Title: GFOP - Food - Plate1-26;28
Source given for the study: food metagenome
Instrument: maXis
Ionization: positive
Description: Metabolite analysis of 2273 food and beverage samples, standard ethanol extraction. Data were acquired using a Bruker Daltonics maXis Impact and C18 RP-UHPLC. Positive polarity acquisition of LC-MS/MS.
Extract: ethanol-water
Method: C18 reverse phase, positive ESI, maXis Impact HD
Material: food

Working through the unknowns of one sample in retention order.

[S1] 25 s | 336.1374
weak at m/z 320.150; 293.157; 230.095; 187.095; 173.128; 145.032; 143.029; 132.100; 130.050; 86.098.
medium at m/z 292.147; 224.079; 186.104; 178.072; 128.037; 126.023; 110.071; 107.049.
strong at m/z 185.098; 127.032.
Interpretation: Best ion formula, uncertain: C16H22N3O3S+.
Peak formulas, by exact mass: 107.049 = C7H7O+; 110.071 = C5H8N3+; 127.032 = C5H7N2S+; 130.050 = C5H8NO3+; 145.032 = C6H9O2S+; 173.128 = C8H17N2O2+; 230.095 = C9H16N3O2S+; 292.147 = C15H22N3OS+
Possible structures for C16H21N3O3S [M+H]+ (probability): C[N+](C)(C)C(Cc1cnc(SCc2ccc(O)cc2)[nH]1)C(=O)[O-] (in silico), p=15%; something else, p=85%

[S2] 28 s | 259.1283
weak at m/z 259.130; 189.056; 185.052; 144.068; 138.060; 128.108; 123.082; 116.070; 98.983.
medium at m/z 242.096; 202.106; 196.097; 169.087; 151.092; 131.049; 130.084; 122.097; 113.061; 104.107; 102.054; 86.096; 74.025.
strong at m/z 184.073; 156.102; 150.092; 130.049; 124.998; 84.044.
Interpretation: By mass alone: 156.102 C8H14NO2+, 150.092 C9H12NO+, 130.049 C5H8NO3+, 122.097 C8H12N+, 116.070 C5H10NO2+, 104.107 C5H14NO+, 86.096 C5H12N+, 84.044 C4H6NO+. No formula scored well. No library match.

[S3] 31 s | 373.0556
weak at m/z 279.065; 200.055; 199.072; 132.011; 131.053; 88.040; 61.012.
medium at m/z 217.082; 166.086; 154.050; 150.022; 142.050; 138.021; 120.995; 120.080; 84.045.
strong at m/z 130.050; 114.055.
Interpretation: By mass alone: 154.050 C7H8NO3+, 142.050 C6H8NO3+, 130.050 C5H8NO3+, 120.080 C8H10N+, 114.055 C5H8NO2+, 84.045 C4H6NO+. No formula scored well. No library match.

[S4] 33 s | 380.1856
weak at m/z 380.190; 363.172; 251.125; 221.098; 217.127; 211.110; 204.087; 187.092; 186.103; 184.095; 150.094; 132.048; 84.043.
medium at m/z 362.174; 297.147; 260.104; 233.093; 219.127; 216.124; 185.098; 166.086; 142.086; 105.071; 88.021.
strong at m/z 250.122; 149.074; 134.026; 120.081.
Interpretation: Precursor loses H2O to 362.174. By mass alone: 142.086 C7H12NO2+, 120.081 C8H10N+. No formula scored well. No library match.

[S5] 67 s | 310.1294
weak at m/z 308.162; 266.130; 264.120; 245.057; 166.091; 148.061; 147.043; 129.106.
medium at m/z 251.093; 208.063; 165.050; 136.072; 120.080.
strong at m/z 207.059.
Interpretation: Best ion formula, uncertain: C15H20NO6+. This scan alone may not settle the call. Much of the strong signal is not assigned to this ion.

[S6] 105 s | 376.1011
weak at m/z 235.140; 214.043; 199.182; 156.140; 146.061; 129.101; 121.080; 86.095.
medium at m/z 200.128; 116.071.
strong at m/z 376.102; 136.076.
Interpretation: By mass alone: 136.076 C8H10NO+, 116.071 C5H10NO2+. No formula scored well. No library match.

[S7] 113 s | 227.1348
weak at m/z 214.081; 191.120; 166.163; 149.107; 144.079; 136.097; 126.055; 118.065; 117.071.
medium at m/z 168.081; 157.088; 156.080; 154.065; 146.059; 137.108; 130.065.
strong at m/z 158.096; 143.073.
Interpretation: By mass alone: 137.108 C8H13N2+. No formula scored well. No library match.

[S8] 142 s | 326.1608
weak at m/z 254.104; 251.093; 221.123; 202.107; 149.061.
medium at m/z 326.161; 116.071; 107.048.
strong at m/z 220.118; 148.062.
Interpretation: By mass alone: 148.062 C6H6N5+, 116.071 C5H10NO2+. Tentative formulas, best first: C17H20N5O2+ (60% of fragment height). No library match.
